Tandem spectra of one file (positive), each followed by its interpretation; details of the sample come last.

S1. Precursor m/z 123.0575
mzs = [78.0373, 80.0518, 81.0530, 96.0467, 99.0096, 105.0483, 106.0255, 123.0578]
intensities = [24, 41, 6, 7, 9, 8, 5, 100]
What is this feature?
Mass differences fit HCN to 96.0467, HNCO to 80.0518. No confident formula. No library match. Observed at 122 s.

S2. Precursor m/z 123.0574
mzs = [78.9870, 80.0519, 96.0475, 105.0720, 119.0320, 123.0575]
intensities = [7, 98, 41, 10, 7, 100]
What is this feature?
Mass differences fit HCN to 96.0475, HNCO to 80.0519. No confident formula. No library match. Observed at 125 s.

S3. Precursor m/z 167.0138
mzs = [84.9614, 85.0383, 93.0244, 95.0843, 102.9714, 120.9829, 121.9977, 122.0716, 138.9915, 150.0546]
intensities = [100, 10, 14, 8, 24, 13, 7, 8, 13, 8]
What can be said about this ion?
Likely inorganic or metal-containing ion. Observed at 128 s.

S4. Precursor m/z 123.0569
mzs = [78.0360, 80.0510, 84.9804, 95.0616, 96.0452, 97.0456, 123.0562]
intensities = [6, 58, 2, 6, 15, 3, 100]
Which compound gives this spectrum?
Mass differences fit HCN to 96.0452, CO to 95.0616, HNCO to 80.0510. Small ions: 95.0616 C5H7N2+, 80.0510 C5H6N+. No confident formula. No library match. Observed at 130 s.

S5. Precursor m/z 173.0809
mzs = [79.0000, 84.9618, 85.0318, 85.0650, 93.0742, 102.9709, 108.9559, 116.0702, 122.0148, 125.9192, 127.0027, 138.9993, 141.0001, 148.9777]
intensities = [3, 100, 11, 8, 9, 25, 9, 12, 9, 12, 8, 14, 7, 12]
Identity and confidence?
Ion formula probably C8H13O4+. A better scan would help confirm this. Much of the strong signal is not assigned to this ion. Observed at 131 s.

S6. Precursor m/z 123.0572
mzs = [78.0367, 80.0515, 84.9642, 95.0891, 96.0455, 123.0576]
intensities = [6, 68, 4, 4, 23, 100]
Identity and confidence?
Mass differences fit HCN to 96.0455, HNCO to 80.0515. No confident formula. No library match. Observed at 132 s.

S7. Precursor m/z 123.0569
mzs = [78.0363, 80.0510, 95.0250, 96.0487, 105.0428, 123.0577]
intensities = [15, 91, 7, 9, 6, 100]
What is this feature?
Mass differences fit HNCO to 80.0510, CH3NO to 78.0363. Small ions: 80.0510 C5H6N+. No confident formula. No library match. Observed at 133 s.

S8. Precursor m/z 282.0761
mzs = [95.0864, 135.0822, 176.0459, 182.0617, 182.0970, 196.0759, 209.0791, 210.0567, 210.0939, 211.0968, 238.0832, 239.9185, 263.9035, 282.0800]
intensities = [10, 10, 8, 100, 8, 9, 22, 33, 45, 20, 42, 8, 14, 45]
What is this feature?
Ion formula probably C16H12NO4+. A better scan would help confirm this. Observed at 134 s.

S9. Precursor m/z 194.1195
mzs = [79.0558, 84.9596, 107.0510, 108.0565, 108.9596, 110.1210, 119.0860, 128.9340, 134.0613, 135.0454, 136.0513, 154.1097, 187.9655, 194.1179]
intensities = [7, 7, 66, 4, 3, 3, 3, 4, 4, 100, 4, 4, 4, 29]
annotation = ["C6H7+", "", "", "", "", "", "", "", "C8H8NO+ loss of C3H8O", "C8H7O2+ loss of C3H9N", "", "", "", "C11H16NO2+ precursor"]
What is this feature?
Ion formula C11H16NO2+; adduct and structure open. A better scan would help confirm this. Observed at 135 s.

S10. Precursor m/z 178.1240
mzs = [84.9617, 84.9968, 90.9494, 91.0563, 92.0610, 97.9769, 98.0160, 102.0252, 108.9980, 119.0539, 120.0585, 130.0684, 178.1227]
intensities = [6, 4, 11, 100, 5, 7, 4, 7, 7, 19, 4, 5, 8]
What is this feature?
Ion formula C11H16NO+; adduct and structure open. A better scan would help confirm this. Much of the strong signal is not assigned to this ion. Observed at 135 s.

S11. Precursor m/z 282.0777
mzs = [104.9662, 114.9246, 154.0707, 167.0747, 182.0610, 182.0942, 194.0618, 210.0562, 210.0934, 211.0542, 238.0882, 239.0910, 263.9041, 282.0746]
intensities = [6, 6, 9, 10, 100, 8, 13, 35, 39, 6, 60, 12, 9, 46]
annotation = ["", "", "", "", "C12H8NO+", "", "C13H8NO+ loss of C3H4O3", "C13H8NO2+ loss of C3H4O2", "C14H12NO+ loss of C2O3", "", "C15H12NO2+ loss of CO2", "", "", "C16H12NO4+ precursor"]
Which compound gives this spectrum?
Ion formula probably C16H12NO4+. Observed at 135 s.

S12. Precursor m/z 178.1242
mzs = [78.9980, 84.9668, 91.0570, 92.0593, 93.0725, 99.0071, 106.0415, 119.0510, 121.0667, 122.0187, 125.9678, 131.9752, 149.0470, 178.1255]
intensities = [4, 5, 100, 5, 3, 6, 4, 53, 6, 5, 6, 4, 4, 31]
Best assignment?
Ion formula C11H16NO+; adduct and structure open. A better scan would help confirm this. Much of the strong signal is not assigned to this ion. Observed at 136 s.

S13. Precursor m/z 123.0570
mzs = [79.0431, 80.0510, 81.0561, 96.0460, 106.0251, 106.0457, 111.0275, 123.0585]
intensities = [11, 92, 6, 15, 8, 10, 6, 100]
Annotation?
Mass differences fit HCN to 96.0460, HNCO to 80.0510. Small ions: 96.0460 C5H6NO+, 80.0510 C5H6N+. No confident formula. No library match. Observed at 136 s.

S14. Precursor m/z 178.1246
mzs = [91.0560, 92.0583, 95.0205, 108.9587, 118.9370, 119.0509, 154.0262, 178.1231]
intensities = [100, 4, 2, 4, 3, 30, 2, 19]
annotation = ["C7H7+ loss of C4H9NO", "", "", "", "", "C8H7O+ loss of C3H9N", "", "C11H16NO+ precursor"]
Annotation?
Ion formula C11H16NO+; adduct and structure open. A better scan would help confirm this. Observed at 137 s.
Candidates for C11H16NO [M]+, with the chance of each: 0.31 (2-formylphenyl)methyl-trimethylazanium, C[N+](C)(C)Cc1ccccc1C=O; 0.20 (4-formylphenyl)methyl-trimethylazanium, C[N+](C)(C)Cc1ccc(C=O)cc1; 0.04 trimethyl-(2-oxo-1-phenylethyl)azanium, C[N+](C)(C)C(C=O)c1ccccc1; 0.04 trimethyl(phenacyl)azanium, C[N+](C)(C)CC(=O)c1ccccc1; 0.41 other

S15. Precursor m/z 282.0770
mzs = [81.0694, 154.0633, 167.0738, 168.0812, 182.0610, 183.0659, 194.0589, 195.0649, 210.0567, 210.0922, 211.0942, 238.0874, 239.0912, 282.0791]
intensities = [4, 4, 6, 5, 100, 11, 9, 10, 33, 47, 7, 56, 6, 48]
annotation = ["", "", "", "C12H10N+", "C12H8NO+", "", "C13H8NO+ loss of C3H4O3", "", "C13H8NO2+ loss of C3H4O2", "C14H12NO+ loss of C2O3", "", "C15H12NO2+ loss of CO2", "", "C16H12NO4+ precursor"]
Best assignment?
Ion formula probably C16H12NO4+. Observed at 137 s.

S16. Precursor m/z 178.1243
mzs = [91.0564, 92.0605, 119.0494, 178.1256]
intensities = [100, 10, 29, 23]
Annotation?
Ion formula probably C11H16NO+. A better scan would help confirm this. Much of the strong signal is not assigned to this ion. Observed at 138 s.

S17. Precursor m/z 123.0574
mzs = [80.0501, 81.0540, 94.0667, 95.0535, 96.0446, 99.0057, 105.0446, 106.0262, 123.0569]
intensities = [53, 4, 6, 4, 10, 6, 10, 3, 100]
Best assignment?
Small ions: 80.0501 C5H6N+. No confident formula. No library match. Observed at 138 s.

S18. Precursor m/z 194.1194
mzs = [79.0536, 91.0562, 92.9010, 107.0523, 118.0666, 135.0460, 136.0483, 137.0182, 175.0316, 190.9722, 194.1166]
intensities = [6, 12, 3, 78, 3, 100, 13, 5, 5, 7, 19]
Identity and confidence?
Ion formula probably C11H16NO2+. A better scan would help confirm this. Much of the strong signal is not assigned to this ion. Observed at 139 s.

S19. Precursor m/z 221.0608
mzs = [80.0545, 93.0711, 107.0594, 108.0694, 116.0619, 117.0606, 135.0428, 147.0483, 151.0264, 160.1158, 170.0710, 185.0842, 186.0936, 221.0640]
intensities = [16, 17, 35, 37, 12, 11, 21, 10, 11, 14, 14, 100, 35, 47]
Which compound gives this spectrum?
Mass differences fit HCl to 185.0842. Small ions: 93.0711 C7H9+. No confident formula. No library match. Observed at 139 s.

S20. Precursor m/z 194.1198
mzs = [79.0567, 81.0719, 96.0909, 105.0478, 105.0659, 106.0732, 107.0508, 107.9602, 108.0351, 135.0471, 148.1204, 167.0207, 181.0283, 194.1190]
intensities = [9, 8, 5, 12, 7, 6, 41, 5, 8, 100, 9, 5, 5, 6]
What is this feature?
Ion formula C11H16NO2+; adduct and structure open. A better scan would help confirm this. Much of the strong signal is not assigned to this ion. Observed at 140 s.

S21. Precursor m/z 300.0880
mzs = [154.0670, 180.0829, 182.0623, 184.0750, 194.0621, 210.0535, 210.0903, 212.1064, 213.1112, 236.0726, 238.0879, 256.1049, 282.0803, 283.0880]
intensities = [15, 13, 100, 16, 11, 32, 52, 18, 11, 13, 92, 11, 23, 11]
annotation = ["", "", "", "C12H10NO+", "C13H8NO+", "C13H8NO2+ loss of C3H6O3", "C14H12NO+ loss of C2H2O4", "C14H14NO+ loss of C2O4", "", "C15H10NO2+ loss of CH2O2 + H2O", "C15H12NO2+ loss of CH2O3", "", "", ""]
Best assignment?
Ion C16H14NO5+, likely [M+H]+ of C16H13NO5; structure open. A better scan would help confirm this. Observed at 140 s.

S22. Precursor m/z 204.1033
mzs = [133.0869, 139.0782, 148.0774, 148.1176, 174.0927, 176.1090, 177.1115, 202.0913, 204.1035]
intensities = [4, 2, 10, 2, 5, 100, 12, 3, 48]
annotation = ["", "", "", "", "", "C8H18NOS+ loss of CO", "", "", "C9H18NO2S+ precursor"]
What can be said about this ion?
Ion formula probably C9H18NO2S+. A better scan would help confirm this. Observed at 140 s.
Candidates for C9H17NO2S [M+H]+, with the chance of each: 0.15 2-pentyl-1,3-thiazolidine-4-carboxylic acid, CCCCCC1NC(C(=O)O)CS1; 0.06 2-pentan-2-yl-1,3-thiazolidine-4-carboxylic acid, CCCC(C)C1NC(C(=O)O)CS1; 0.79 other

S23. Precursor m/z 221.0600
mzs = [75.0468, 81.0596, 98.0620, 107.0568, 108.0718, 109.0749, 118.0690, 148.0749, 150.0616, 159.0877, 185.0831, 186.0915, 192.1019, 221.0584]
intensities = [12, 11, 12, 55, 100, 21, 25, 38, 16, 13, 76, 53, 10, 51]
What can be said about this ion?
Mass differences fit HCl to 185.0831. No confident formula. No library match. Observed at 141 s.

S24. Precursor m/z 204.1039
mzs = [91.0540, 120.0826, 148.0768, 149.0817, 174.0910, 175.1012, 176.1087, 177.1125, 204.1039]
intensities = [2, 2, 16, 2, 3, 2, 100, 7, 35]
annotation = ["", "", "C9H10NO+ loss of C3H4O", "", "", "", "C11H14NO+ loss of CO", "", "C12H14NO2+ precursor"]
What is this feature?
Ion formula probably C12H14NO2+. Observed at 142 s.
Candidates for C12H13NO2 [M+H]+, with the chance of each: 0.30 1-ethyl-5-hydroxy-2-methylindole-3-carbaldehyde, CCn1c(C)c(C=O)c2cc(O)ccc21; 0.70 other

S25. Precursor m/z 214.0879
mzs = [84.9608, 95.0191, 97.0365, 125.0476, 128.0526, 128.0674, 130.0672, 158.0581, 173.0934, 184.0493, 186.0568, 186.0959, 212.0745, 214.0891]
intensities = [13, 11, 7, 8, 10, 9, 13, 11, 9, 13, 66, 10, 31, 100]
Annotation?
Mass differences fit C2H4 to 186.0568. Candidate ion formulas, none certain: C10H16NO2S+, score 0.10. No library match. Observed at 142 s.

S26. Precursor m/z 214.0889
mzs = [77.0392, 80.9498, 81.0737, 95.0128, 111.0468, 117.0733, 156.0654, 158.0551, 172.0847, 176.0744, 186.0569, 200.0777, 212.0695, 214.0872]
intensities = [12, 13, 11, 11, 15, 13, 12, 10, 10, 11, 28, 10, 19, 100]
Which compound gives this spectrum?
Mass differences fit C2H4 to 186.0569. Small ions: 77.0392 C6H5+. No confident formula. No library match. Observed at 143 s.

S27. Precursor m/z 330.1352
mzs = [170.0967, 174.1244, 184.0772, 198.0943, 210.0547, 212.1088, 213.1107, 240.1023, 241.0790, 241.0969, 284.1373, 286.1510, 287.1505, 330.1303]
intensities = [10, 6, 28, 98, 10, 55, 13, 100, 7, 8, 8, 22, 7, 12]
annotation = ["C12H12N+", "", "C12H10NO+", "", "C13H8NO2+", "C14H14NO+", "", "C15H14NO2+ loss of C3H6O3", "", "", "", "", "", "C18H20NO5+ precursor"]
Annotation?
Ion formula probably C18H20NO5+. Observed at 147 s.

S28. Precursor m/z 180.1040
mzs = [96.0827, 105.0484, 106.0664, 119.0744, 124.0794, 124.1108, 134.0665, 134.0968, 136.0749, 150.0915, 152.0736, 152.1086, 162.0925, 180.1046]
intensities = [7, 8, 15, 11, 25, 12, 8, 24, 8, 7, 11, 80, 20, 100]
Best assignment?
Mass differences fit H2O to 162.0925, CO to 152.1086, C2H4 to 152.0736. Small ions: 152.1086 C9H14NO+, 134.0968 C9H12N+. No confident formula. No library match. Observed at 147 s.

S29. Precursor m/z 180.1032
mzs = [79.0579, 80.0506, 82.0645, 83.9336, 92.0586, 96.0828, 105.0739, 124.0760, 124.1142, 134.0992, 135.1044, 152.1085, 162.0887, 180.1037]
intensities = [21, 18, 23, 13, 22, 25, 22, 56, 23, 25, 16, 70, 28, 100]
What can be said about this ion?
Ion C10H14NO2+, likely [M+H]+ of C10H13NO2; structure open. Observed at 150 s.

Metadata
Acquired on: maXis
Run type: blank
Data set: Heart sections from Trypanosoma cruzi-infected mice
